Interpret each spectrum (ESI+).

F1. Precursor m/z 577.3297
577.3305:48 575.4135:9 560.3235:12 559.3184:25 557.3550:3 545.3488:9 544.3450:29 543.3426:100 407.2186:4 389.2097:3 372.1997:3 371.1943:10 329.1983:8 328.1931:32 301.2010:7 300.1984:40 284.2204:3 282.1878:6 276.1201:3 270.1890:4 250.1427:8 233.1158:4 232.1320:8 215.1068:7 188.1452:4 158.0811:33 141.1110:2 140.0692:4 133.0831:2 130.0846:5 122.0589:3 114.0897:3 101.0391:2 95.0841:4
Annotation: Precursor loses H2O to 559.3184, H2S to 543.3426. Candidate ion formulas, none certain: C31H49N2O6S+ (96% of fragment height). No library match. RT 713 s.

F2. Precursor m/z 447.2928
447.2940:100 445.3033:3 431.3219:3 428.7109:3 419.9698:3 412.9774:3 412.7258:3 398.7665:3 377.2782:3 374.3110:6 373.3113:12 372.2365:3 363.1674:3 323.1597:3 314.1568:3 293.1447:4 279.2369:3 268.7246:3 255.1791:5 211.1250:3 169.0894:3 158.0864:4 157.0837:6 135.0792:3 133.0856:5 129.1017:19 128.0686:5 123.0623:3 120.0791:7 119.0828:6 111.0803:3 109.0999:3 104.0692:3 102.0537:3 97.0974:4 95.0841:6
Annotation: By mass alone: 104.0692 C4H10NO2+, 102.0537 C4H8NO2+. No formula scored well. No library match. RT 535 s.

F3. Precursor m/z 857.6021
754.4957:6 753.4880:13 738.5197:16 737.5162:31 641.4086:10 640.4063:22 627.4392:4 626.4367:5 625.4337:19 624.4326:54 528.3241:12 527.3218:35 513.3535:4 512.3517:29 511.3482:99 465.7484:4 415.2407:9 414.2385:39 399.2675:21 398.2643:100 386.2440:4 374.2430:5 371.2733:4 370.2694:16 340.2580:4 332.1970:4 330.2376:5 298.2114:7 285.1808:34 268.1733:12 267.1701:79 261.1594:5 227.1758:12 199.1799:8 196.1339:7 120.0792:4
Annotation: Tentative composition C42H81N8O10+. Another ion of the same compound would help confirm this. Estimated probability 0.75. RT 582 s.

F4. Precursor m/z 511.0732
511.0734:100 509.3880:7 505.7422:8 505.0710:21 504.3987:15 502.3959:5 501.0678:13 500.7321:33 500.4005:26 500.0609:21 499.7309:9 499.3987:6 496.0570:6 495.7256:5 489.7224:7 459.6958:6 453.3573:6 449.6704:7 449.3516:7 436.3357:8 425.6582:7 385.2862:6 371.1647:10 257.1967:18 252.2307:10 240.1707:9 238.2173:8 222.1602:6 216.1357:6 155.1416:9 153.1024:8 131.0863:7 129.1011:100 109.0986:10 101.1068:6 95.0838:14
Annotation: By mass alone: 153.1024 C8H13N2O+, 101.1068 C5H13N2+. No formula scored well. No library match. RT 608 s.

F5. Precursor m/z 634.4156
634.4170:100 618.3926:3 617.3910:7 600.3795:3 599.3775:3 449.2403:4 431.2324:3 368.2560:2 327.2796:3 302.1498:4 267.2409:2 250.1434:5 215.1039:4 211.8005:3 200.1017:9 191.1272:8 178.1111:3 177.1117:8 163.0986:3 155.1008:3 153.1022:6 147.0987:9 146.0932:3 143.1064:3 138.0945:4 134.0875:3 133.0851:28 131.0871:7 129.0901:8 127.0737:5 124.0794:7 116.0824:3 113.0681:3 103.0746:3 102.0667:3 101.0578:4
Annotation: Precursor loses NH3 to 617.3910. By mass alone: 153.1022 C8H13N2O+. No formula scored well. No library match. RT 575 s.

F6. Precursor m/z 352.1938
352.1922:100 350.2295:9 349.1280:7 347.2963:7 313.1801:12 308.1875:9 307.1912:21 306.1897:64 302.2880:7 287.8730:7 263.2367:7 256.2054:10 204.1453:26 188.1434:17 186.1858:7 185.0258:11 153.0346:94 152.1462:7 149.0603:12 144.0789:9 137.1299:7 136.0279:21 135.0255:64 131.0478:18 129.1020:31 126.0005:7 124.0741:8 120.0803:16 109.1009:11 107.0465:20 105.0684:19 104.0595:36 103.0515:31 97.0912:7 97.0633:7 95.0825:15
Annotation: Precursor loses CH2O2 to 306.1897. By mass alone: 109.1009 C8H13+. No formula scored well. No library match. RT 591 s.

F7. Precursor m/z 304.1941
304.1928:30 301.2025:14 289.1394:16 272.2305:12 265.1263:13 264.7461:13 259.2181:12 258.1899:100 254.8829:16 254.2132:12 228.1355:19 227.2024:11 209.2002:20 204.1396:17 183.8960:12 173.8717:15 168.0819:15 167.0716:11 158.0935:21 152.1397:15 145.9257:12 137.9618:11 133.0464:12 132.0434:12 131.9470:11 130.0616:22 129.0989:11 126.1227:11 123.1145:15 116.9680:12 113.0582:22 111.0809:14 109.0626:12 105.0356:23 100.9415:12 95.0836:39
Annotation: Precursor loses CH2O2 to 258.1899. By mass alone: 111.0809 C7H11O+. No formula scored well. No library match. RT 556 s.

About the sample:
Sample origin: Xenorhabdus
MS platform: impact
Preparation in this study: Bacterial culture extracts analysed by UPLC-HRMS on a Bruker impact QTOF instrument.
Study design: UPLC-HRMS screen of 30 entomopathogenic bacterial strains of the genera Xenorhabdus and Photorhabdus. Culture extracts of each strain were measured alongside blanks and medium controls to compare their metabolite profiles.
Project: Xenorhabdus Photorhabdus GoetheUni
